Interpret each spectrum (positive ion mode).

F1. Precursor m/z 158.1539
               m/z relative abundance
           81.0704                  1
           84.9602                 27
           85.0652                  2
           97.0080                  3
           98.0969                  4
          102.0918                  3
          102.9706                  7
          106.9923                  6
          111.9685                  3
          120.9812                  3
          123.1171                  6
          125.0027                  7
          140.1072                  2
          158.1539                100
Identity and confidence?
Ion formula probably C9H20NO+. This spectrum alone may not be enough to confirm it. Elutes at 0.7 min.

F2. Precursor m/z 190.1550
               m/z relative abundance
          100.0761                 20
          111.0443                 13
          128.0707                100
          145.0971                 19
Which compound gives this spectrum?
Mass differences fit C2H7N to 145.0971. Fragments with one fitting formula: 145.0971 C6H13N2O2+, 100.0761 C5H10NO+. Elutes at 0.8 min.

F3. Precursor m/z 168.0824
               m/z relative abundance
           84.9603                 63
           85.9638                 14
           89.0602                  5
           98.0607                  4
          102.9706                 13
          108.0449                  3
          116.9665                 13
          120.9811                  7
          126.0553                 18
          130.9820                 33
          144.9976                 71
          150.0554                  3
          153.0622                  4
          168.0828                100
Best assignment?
Fragments with one fitting formula: 89.0602 C4H9O2+. Elutes at 0.8 min.

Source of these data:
Source given for the study: environmental samples
Instrument: Q Exactive
Preparation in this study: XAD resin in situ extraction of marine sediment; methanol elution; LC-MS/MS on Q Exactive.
Extract: XAD resin in situ extraction
Material: marine sediment
Title: LC-MS/MS of XAD in situ extraction of marine sediment
